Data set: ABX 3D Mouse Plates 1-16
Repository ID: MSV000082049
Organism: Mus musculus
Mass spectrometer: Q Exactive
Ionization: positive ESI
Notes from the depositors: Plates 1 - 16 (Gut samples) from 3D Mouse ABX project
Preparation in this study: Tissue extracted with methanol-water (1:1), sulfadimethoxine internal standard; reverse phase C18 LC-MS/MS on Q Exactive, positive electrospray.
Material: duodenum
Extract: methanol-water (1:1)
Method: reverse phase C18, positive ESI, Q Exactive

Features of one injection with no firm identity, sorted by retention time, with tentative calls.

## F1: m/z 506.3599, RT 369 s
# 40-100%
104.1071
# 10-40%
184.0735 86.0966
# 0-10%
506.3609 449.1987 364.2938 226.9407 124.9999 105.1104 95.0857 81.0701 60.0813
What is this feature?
Likely the lipid LPC O-18:2 (C26H52NO6P, [M+H]+). Confidence 0.77.
Fragment ions: 506.3609 C26H53NO6P+ precursor; 184.0735 C5H15NO4P+; 124.9999 C2H6O4P+; 104.1071 C5H14NO+; 86.0966 C5H12N+; 60.0813 C3H10N+

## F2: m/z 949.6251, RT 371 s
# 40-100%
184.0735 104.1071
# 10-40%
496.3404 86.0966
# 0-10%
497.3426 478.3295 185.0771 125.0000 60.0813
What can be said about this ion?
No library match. Formula: undetermined. By mass alone: 104.1071 C5H14NO+, 86.0966 C5H12N+.

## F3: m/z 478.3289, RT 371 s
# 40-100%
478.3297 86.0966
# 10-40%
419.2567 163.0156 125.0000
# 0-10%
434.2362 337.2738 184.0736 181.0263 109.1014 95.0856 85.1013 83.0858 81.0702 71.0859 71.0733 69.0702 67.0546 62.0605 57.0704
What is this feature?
Likely the lipid LPC 16:0 (C24H50NO7P, [M+H-H2O]+). Confidence 0.73.
Fragment ions: 478.3297 C24H49NO6P+ precursor; 419.2567 C21H40O6P+ (loss of C3H9N); 337.2738 C21H37O3+; 184.0736 C5H15NO4P+; 181.0263 C5H10O5P+; 163.0156 C5H8O4P+; 125.0000 C2H6O4P+; 95.0856 C7H11+; 86.0966 C5H12N+; 85.1013 C6H13+; 81.0702 C6H9+; 71.0859 C5H11+; 57.0704 C4H9+

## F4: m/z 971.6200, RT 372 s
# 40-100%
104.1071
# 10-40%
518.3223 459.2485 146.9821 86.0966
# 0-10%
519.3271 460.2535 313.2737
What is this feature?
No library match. Formula: undetermined. By mass alone: 104.1071 C5H14NO+, 86.0966 C5H12N+.

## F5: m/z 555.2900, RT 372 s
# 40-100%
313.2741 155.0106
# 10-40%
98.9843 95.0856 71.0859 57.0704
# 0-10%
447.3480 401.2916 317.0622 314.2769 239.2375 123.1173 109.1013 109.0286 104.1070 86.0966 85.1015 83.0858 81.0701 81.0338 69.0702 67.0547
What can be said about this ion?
Likely the lipid LPI 16:0 (C25H49O12P, [M+H-H2O]+). Confidence 0.82.
Fragment ions: 313.2741 C19H37O3+; 239.2375 C16H31O+; 155.0106 C3H8O5P+; 109.1013 C8H13+; 98.9843 H4O4P+; 95.0856 C7H11+; 85.1015 C6H13+; 83.0858 C6H11+; 81.0701 C6H9+; 71.0859 C5H11+; 67.0547 C5H7+; 57.0704 C4H9+

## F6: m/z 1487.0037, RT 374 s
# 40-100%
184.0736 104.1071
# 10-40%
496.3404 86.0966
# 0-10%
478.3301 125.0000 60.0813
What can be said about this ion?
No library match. Formula: undetermined. By mass alone: 104.1071 C5H14NO+, 86.0966 C5H12N+.

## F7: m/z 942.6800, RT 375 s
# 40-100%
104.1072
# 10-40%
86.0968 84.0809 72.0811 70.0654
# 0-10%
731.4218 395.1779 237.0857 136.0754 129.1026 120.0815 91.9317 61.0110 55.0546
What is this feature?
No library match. Formula: undetermined. By mass alone: 104.1072 C5H14NO+, 86.0968 C5H12N+, 84.0809 C5H10N+, 72.0811 C4H10N+, 70.0654 C4H8N+.

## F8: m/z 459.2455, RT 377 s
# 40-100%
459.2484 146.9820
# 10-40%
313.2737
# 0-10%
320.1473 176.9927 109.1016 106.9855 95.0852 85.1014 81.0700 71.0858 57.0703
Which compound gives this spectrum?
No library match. Formula: undetermined. By mass alone: 95.0852 C7H11+, 71.0858 C5H11+, 57.0703 C4H9+.

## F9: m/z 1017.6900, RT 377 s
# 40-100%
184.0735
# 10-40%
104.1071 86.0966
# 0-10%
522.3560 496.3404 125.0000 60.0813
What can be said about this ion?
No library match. Formula: undetermined. By mass alone: 104.1071 C5H14NO+, 86.0966 C5H12N+.

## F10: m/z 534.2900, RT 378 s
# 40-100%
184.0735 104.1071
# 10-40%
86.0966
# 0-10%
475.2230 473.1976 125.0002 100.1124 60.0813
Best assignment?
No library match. Formula: undetermined. By mass alone: 104.1071 C5H14NO+, 86.0966 C5H12N+.

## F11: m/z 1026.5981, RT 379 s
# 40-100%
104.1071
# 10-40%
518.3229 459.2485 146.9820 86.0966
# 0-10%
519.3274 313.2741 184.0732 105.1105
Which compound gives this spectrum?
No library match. Formula: undetermined. By mass alone: 104.1071 C5H14NO+, 86.0966 C5H12N+.

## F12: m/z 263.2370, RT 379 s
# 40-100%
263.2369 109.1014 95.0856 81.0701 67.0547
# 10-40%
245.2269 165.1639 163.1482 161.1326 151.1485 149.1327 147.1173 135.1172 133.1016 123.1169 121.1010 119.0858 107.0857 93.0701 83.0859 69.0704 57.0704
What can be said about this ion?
Ion formula C18H31O+; adduct and structure open. Confidence 1.00.
Fragment ions: 263.2369 C18H31O+ precursor; 245.2269 C18H29+ (loss of H2O); 165.1639 C12H21+ (loss of C6H10O); 163.1482 C12H19+; 161.1326 C12H17+; 151.1485 C11H19+; 149.1327 C11H17+; 147.1173 C11H15+; 135.1172 C10H15+; 133.1016 C10H13+; 123.1169 C9H15+; 121.1010 C9H13+; 119.0858 C9H11+; 109.1014 C8H13+; 107.0857 C8H11+; 95.0856 C7H11+; 93.0701 C7H9+; 83.0859 C6H11+; 81.0701 C6H9+; 69.0704 C5H9+; 67.0547 C5H7+; 57.0704 C4H9+

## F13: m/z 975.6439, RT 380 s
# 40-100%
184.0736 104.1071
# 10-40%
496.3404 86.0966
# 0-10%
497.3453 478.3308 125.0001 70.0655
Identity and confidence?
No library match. Formula: undetermined. By mass alone: 104.1071 C5H14NO+, 86.0966 C5H12N+.

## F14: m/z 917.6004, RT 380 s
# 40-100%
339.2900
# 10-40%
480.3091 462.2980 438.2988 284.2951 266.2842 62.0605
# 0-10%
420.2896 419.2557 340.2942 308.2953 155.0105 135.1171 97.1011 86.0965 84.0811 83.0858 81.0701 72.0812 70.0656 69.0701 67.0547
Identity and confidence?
Best ion formula, uncertain: C44H91N2O13P2+. This ion alone may not settle the call. Confidence 0.60.
Fragment ions: 480.3091 C23H47NO7P+; 462.2980 C23H45NO6P+; 438.2988 C21H45NO6P+; 420.2896 C28H38NO2+; 339.2900 C21H39O3+; 308.2953 C20H38NO+; 284.2951 C18H38NO+; 266.2842 C18H36N+; 155.0105 C3H8O5P+; 86.0965 C5H12N+; 84.0811 C5H10N+; 81.0701 C6H9+; 70.0656 C4H8N+; 62.0605 C2H8NO+

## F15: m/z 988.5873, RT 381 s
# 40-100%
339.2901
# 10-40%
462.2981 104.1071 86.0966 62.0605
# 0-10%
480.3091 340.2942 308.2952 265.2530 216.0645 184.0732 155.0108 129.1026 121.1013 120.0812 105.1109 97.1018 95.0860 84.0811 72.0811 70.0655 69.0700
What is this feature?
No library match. Formula: undetermined. By mass alone: 104.1071 C5H14NO+, 86.0966 C5H12N+, 72.0811 C4H10N+, 70.0655 C4H8N+, 62.0605 C2H8NO+.

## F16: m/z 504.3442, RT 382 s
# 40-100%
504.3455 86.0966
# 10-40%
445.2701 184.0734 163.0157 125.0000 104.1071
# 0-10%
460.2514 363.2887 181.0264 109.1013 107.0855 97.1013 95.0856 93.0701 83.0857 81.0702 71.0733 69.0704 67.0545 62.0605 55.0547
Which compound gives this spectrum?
Tentatively the lipid LPC O-16:0 (C24H52NO6P, [M+Na]+). This ion alone may not settle the call. Confidence 0.51.
Fragment ions: 504.3455 C24H52NNaO6P+ precursor; 445.2701 C21H43NaO6P+ (loss of C3H9N); 104.1071 C5H14NO+; 95.0856 C7H11+; 86.0966 C5H12N+; 83.0857 C6H11+; 81.0702 C6H9+; 69.0704 C5H9+

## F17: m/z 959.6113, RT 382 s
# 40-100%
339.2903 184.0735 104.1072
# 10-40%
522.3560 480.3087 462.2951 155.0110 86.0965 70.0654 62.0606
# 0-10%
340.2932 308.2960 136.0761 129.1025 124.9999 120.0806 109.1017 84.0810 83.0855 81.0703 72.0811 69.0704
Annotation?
Ion formula C46H93N2O14P2+; adduct and structure open. This scan alone may not settle the call. Confidence 0.93.
Fragment ions: 480.3087 C23H47NO7P+; 339.2903 C21H39O3+; 308.2960 C20H38NO+; 184.0735 C5H15NO4P+; 155.0110 C3H8O5P+; 124.9999 C2H6O4P+; 120.0806 C8H10N+; 104.1072 C5H14NO+; 86.0965 C5H12N+; 84.0810 C5H10N+; 72.0811 C4H10N+; 70.0654 C4H8N+; 69.0704 C5H9+; 62.0606 C2H8NO+

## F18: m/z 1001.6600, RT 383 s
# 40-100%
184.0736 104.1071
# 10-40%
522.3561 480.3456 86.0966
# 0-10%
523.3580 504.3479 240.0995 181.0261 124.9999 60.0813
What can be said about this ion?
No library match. Formula: undetermined. By mass alone: 104.1071 C5H14NO+, 86.0966 C5H12N+, 60.0813 C3H10N+.

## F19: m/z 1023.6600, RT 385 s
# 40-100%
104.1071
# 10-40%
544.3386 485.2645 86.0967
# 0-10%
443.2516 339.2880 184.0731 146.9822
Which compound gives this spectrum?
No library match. Formula: undetermined. By mass alone: 104.1071 C5H14NO+, 86.0967 C5H12N+.

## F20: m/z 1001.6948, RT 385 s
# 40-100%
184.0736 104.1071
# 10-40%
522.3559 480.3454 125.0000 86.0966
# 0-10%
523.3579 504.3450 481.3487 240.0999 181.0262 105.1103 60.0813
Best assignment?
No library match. Formula: undetermined. By mass alone: 104.1071 C5H14NO+, 86.0966 C5H12N+.

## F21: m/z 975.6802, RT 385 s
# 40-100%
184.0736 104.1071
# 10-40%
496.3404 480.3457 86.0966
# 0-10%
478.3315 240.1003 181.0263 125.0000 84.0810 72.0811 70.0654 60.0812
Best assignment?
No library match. Formula: undetermined. By mass alone: 104.1071 C5H14NO+, 86.0966 C5H12N+.

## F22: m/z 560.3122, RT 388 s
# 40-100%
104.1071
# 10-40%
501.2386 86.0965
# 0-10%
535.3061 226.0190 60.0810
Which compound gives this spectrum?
Likely the lipid LPC 18:1 (C26H52NO7P, [M+K]+). Confidence 0.89.
Fragment ions: 501.2386 C23H43KO7P+ (loss of C3H9N); 104.1071 C5H14NO+; 86.0965 C5H12N+
